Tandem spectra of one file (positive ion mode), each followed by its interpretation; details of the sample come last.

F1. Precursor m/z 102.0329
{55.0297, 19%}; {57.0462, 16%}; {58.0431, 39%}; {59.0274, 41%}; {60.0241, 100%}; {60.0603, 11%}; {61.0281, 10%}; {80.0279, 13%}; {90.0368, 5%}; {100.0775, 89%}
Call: Mass differences fit C2H2O to 60.0241, HNCO to 59.0274, CO2 to 58.0431. Retention time: 268 s.

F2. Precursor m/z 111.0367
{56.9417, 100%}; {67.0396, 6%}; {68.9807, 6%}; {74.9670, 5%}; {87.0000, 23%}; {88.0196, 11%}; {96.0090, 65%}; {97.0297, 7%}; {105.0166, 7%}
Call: Not annotated. Retention time: 318 s.

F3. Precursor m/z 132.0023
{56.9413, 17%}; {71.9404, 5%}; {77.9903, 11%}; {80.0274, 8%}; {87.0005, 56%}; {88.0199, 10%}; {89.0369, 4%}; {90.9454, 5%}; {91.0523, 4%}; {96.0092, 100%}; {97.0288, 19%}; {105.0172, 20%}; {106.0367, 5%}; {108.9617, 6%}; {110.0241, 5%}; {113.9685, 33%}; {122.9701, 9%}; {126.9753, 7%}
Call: Not annotated. Retention time: 375 s.

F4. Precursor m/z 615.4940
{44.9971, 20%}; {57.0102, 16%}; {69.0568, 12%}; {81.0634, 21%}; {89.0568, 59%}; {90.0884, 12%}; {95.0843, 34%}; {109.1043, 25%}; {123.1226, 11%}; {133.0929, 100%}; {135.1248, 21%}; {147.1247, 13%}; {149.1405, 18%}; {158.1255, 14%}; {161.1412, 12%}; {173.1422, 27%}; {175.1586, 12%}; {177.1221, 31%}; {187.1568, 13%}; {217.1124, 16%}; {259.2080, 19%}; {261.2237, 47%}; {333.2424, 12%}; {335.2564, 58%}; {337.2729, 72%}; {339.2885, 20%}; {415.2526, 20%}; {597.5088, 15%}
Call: Best ion formula, uncertain: C39H67O5+. Some main peaks are unassigned, so the spectrum may be mixed. Retention time: 671 s.

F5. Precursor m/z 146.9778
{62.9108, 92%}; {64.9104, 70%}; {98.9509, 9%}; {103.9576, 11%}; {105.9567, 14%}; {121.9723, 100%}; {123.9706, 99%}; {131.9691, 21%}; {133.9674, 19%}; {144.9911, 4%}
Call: Reads as inorganic or metal-containing ion. Retention time: 838 s.

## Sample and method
Sample origin: Taonia atomaria
Mass spectrometer: LCMS-qTOF
Preparation in this study: Algal surface extracted for 5 s in methanol; analysed by LC-qTOF mass spectrometry.
Run details: material: algal surface extract; extract: methanol, 5 s surface dip
Title: Taonia atomaria EMPREINTES project
